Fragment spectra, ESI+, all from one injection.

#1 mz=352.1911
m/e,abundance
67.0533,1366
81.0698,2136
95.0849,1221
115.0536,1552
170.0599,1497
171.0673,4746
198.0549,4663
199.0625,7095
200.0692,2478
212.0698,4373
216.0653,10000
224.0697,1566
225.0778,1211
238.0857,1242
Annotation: Best ion formula, uncertain: C22H26NO3+. Estimated probability 0.81. RT 15.2 min.

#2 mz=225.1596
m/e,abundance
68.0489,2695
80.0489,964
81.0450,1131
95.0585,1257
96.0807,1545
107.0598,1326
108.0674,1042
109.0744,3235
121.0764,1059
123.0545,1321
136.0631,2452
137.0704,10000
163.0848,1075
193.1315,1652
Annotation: Likely formula C12H20N2O2 ([M+H]+, ion C12H21N2O2+). Estimated probability 0.82. RT 15.2 min.
Ranked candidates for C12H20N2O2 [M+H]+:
  0.50 Aspergillic acid, CCC(C)c1cnc(CC(C)C)c(=O)n1O
  0.09 3,6-di(butan-2-yl)-1-hydroxypyrazin-2-one, CCC(C)c1ncc(C(C)CC)n(O)c1=O
  0.41 not listed

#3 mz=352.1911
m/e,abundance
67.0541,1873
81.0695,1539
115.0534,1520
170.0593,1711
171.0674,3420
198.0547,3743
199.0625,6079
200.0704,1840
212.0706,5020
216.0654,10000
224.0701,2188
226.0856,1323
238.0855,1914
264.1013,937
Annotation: Best ion formula, uncertain: C22H26NO3+. Estimated probability 0.81. RT 15.2 min.

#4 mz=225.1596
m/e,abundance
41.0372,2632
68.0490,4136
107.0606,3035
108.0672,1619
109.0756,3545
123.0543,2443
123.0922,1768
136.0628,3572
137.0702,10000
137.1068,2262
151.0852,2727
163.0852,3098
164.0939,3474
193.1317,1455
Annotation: Likely formula C12H20N2O2 ([M+H]+, ion C12H21N2O2+). Estimated probability 0.83. RT 15.3 min.
Ranked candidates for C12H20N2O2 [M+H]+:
  0.50 Aspergillic acid, CCC(C)c1cnc(CC(C)C)c(=O)n1O
  0.09 3,6-di(butan-2-yl)-1-hydroxypyrazin-2-one, CCC(C)c1ncc(C(C)CC)n(O)c1=O
  0.41 not listed

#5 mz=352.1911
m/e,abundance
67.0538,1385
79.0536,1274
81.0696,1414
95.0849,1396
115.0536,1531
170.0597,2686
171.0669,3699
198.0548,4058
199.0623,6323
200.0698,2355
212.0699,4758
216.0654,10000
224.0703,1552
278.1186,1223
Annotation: Best ion formula, uncertain: C22H26NO3+. Estimated probability 0.81. RT 15.3 min.

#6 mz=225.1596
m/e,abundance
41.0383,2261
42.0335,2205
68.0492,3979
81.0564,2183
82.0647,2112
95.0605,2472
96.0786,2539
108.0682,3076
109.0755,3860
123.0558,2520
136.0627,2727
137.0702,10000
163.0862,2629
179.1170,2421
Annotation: Losses from the precursor: C2H6O to 179.1170. Likely formula C12H20N2O2 ([M+H]+, ion C12H21N2O2+). Estimated probability 0.82. RT 15.3 min.
Ranked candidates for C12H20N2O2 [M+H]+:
  0.50 Aspergillic acid, CCC(C)c1cnc(CC(C)C)c(=O)n1O
  0.09 3,6-di(butan-2-yl)-1-hydroxypyrazin-2-one, CCC(C)c1ncc(C(C)CC)n(O)c1=O
  0.41 not listed

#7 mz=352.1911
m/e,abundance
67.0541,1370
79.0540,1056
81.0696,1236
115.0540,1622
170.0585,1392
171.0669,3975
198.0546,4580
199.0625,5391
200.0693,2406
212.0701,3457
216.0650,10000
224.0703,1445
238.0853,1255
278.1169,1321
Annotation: Peaks explained: 216.0650 C12H10NO3+, 212.0701 C13H10NO2+, 200.0693 C12H10NO2+, 198.0546 C12H8NO2+. Best ion formula, uncertain: C22H26NO3+. Estimated probability 0.81. RT 15.3 min.

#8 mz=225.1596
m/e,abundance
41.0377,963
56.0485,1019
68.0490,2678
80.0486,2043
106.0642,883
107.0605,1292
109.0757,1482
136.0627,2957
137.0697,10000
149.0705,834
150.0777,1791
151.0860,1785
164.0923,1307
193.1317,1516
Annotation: Main product ions: 151.0860 C8H11N2O+, 137.0697 C7H9N2O+, 109.0757 C6H9N2+, 107.0605 C6H7N2+, 80.0486 C5H6N+, 68.0490 C4H6N+. Likely formula C12H20N2O2 ([M+H]+, ion C12H21N2O2+). Estimated probability 0.81. RT 15.3 min.
Ranked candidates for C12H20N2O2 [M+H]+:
  0.50 Aspergillic acid, CCC(C)c1cnc(CC(C)C)c(=O)n1O
  0.09 3,6-di(butan-2-yl)-1-hydroxypyrazin-2-one, CCC(C)c1ncc(C(C)CC)n(O)c1=O
  0.41 not listed

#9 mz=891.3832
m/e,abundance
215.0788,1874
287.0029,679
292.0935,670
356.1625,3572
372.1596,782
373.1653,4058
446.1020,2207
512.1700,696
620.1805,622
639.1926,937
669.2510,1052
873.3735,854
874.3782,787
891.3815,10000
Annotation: Losses from the precursor: H2O to 873.3735. No formula scored well. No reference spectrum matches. RT 15.3 min.

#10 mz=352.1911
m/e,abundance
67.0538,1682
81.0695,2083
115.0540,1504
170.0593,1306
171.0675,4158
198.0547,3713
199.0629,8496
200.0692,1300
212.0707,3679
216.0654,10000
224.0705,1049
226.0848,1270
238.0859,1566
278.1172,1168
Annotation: Peaks explained: 216.0654 C12H10NO3+, 198.0547 C12H8NO2+. Best ion formula, uncertain: C22H26NO3+. Estimated probability 0.81. RT 15.3 min.

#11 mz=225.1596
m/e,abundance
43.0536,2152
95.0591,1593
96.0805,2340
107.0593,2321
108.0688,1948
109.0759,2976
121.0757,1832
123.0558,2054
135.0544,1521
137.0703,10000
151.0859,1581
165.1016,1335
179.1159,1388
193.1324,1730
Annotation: Losses from the precursor: CH4O to 193.1324. Fragments: 137.0703 C7H9N2O+, 123.0558 C6H7N2O+, 109.0759 C6H9N2+, 107.0593 C6H7N2+, 96.0805 C6H10N+, 43.0536 C3H7+. Likely formula C12H20N2O2 ([M+H]+, ion C12H21N2O2+). Estimated probability 0.82. RT 15.4 min.
Ranked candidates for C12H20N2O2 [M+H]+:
  0.50 Aspergillic acid, CCC(C)c1cnc(CC(C)C)c(=O)n1O
  0.09 3,6-di(butan-2-yl)-1-hydroxypyrazin-2-one, CCC(C)c1ncc(C(C)CC)n(O)c1=O
  0.41 not listed

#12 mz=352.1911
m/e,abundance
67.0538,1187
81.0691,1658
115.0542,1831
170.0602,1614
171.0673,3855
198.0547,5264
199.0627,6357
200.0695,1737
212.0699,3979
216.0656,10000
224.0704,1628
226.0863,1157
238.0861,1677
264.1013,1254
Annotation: Best ion formula, uncertain: C22H26NO3+. Estimated probability 0.81. RT 15.4 min.

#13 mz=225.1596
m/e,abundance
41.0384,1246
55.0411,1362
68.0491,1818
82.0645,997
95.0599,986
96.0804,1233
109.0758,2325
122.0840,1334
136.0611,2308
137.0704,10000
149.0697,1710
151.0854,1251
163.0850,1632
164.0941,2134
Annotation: Likely formula C12H20N2O2 ([M+H]+, ion C12H21N2O2+). Estimated probability 0.82. RT 15.4 min.
Ranked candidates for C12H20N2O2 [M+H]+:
  0.50 Aspergillic acid, CCC(C)c1cnc(CC(C)C)c(=O)n1O
  0.09 3,6-di(butan-2-yl)-1-hydroxypyrazin-2-one, CCC(C)c1ncc(C(C)CC)n(O)c1=O
  0.41 not listed

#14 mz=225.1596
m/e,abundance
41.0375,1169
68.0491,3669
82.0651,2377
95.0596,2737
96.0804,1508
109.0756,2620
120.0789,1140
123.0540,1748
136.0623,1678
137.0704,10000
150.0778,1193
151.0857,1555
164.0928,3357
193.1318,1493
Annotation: Peaks explained: 137.0704 C7H9N2O+, 109.0756 C6H9N2+, 95.0596 C5H7N2+, 68.0491 C4H6N+. Likely formula C12H20N2O2 ([M+H]+, ion C12H21N2O2+). Estimated probability 0.82. RT 15.4 min.
Ranked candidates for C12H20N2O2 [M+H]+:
  0.50 Aspergillic acid, CCC(C)c1cnc(CC(C)C)c(=O)n1O
  0.09 3,6-di(butan-2-yl)-1-hydroxypyrazin-2-one, CCC(C)c1ncc(C(C)CC)n(O)c1=O
  0.41 not listed

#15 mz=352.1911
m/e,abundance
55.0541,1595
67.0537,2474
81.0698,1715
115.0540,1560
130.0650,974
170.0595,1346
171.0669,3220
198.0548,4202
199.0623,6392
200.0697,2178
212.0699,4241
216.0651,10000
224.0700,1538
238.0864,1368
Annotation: Best ion formula, uncertain: C22H26NO3+. Estimated probability 0.81. RT 15.4 min.

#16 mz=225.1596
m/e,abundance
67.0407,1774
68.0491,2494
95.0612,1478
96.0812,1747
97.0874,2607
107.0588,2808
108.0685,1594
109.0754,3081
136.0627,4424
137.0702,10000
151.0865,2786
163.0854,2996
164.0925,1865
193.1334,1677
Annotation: Losses from the precursor: CH4O to 193.1334. Fragment formulas: 137.0702 C7H9N2O+, 109.0754 C6H9N2+. Likely formula C12H20N2O2 ([M+H]+, ion C12H21N2O2+). Estimated probability 0.82. RT 15.4 min.
Ranked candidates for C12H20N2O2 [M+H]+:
  0.50 Aspergillic acid, CCC(C)c1cnc(CC(C)C)c(=O)n1O
  0.09 3,6-di(butan-2-yl)-1-hydroxypyrazin-2-one, CCC(C)c1ncc(C(C)CC)n(O)c1=O
  0.41 not listed

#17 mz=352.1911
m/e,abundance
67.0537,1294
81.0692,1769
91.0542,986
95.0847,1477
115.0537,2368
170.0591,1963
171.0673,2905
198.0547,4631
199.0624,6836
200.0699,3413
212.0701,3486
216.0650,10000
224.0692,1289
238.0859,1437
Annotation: Fragment formulas: 216.0650 C12H10NO3+, 212.0701 C13H10NO2+, 200.0699 C12H10NO2+, 198.0547 C12H8NO2+, 170.0591 C11H8NO+, 115.0537 C9H7+. Best ion formula, uncertain: C22H26NO3+. Estimated probability 0.81. RT 15.4 min.

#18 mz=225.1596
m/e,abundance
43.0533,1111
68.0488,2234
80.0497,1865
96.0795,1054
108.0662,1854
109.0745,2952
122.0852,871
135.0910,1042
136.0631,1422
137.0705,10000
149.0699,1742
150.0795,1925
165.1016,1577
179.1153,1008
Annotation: Likely formula C12H20N2O2 ([M+H]+, ion C12H21N2O2+). Estimated probability 0.82. RT 15.4 min.
Ranked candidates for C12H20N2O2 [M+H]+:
  0.50 Aspergillic acid, CCC(C)c1cnc(CC(C)C)c(=O)n1O
  0.09 3,6-di(butan-2-yl)-1-hydroxypyrazin-2-one, CCC(C)c1ncc(C(C)CC)n(O)c1=O
  0.41 not listed

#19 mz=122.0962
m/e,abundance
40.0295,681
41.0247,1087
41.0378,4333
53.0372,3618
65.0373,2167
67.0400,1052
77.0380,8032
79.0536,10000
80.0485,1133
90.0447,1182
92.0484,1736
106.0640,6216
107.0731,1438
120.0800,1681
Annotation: Losses from the precursor: C3H6 to 80.0485, C2H7N to 77.0380. Likely formula C8H11N ([M+H]+, ion C8H12N+). Likely class: Pyridines and derivatives. A better scan would help confirm this. Estimated probability 0.92. RT 15.5 min.
Ranked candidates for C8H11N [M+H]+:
  0.43 2,4,6-Trimethylpyridine, Cc1cc(C)nc(C)c1
  0.06 2,3,6-trimethylpyridine, Cc1ccc(C)c(C)n1
  0.51 not listed

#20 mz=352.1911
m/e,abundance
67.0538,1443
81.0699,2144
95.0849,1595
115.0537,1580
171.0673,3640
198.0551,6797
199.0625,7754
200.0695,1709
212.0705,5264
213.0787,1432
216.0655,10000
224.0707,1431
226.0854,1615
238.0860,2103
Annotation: Peaks explained: 238.0860 C15H12NO2+, 216.0655 C12H10NO3+, 212.0705 C13H10NO2+, 200.0695 C12H10NO2+, 198.0551 C12H8NO2+, 81.0699 C6H9+. Best ion formula, uncertain: C22H26NO3+. Estimated probability 0.81. RT 15.5 min.

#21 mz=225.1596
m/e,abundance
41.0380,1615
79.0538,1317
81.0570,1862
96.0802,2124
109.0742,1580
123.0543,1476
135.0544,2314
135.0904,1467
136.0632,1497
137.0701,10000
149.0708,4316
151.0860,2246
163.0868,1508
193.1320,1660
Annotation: Likely formula C12H20N2O2 ([M+H]+, ion C12H21N2O2+). Estimated probability 0.82. RT 15.5 min.
Ranked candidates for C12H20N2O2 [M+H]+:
  0.50 Aspergillic acid, CCC(C)c1cnc(CC(C)C)c(=O)n1O
  0.09 3,6-di(butan-2-yl)-1-hydroxypyrazin-2-one, CCC(C)c1ncc(C(C)CC)n(O)c1=O
  0.41 not listed

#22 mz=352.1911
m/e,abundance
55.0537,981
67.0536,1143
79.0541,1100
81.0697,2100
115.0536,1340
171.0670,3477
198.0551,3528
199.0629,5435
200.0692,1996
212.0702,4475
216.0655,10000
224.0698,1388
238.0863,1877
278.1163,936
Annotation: Assigned ions: 238.0863 C15H12NO2+, 224.0698 C14H10NO2+, 216.0655 C12H10NO3+, 212.0702 C13H10NO2+, 198.0551 C12H8NO2+, 81.0697 C6H9+. Best ion formula, uncertain: C22H26NO3+. Estimated probability 0.81. RT 15.5 min.

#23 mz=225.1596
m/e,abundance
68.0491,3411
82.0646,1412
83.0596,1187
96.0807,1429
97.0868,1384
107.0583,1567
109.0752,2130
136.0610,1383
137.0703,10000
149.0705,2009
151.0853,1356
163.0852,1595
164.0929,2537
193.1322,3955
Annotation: Assigned ions: 193.1322 C11H17N2O+, 137.0703 C7H9N2O+, 109.0752 C6H9N2+, 96.0807 C6H10N+, 82.0646 C5H8N+, 68.0491 C4H6N+. Likely formula C12H20N2O2 ([M+H]+, ion C12H21N2O2+). Estimated probability 0.82. RT 15.5 min.
Ranked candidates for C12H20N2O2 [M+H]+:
  0.50 Aspergillic acid, CCC(C)c1cnc(CC(C)C)c(=O)n1O
  0.09 3,6-di(butan-2-yl)-1-hydroxypyrazin-2-one, CCC(C)c1ncc(C(C)CC)n(O)c1=O
  0.41 not listed

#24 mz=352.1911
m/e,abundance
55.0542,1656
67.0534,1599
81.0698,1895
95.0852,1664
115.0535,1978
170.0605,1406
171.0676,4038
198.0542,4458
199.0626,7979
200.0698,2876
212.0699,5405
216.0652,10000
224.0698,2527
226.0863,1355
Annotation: Best ion formula, uncertain: C22H26NO3+. Estimated probability 0.81. RT 15.5 min.

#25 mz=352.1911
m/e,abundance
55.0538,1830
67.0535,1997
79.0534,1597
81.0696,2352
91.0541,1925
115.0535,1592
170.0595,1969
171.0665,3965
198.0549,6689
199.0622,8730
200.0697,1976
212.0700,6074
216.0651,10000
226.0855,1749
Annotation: Best ion formula, uncertain: C22H26NO3+. Estimated probability 0.81. RT 15.6 min.

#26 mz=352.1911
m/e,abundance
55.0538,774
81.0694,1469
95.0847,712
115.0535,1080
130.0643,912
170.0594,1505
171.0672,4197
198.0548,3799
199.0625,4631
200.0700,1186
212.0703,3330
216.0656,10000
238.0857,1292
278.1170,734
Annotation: Best ion formula, uncertain: C22H26NO3+. Estimated probability 0.81. RT 15.6 min.

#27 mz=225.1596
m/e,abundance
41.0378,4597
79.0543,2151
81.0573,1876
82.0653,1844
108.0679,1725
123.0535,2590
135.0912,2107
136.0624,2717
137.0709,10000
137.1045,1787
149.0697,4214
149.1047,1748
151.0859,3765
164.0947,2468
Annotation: Likely formula C12H20N2O2 ([M+H]+, ion C12H21N2O2+). Estimated probability 0.82. RT 15.6 min.
Ranked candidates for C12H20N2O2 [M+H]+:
  0.50 Aspergillic acid, CCC(C)c1cnc(CC(C)C)c(=O)n1O
  0.09 3,6-di(butan-2-yl)-1-hydroxypyrazin-2-one, CCC(C)c1ncc(C(C)CC)n(O)c1=O
  0.41 not listed

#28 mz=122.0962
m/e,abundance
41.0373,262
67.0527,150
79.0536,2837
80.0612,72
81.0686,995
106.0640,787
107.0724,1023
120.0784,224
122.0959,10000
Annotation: Ion formula C8H12N+; adduct and structure open. A better scan would help confirm this. Estimated probability 0.98. RT 15.6 min.

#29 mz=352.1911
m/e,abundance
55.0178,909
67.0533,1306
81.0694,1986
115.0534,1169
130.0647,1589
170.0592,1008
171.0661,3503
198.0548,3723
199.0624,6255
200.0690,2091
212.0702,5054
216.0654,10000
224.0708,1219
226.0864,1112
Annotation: Best ion formula, uncertain: C22H26NO3+. Estimated probability 0.81. RT 15.6 min.

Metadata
Organism or sample type: Aspergillus section Flavi
Mass spectrometer: Agilent Quadrupole Time-of-Flight LC/MS
Study design: Twenty-eight Aspergillus section Flavi species, one representative strain each, were grown on CYA agar and extracted to compare their secondary metabolite profiles. LC-MS/MS with molecular networking and in-house dereplication was used to map chemodiversity against taxonomy.
Material: agar culture plugs
Time: 7 days
Extract: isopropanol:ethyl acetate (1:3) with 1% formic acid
Medium: Czapek yeast agar (CYA)
Data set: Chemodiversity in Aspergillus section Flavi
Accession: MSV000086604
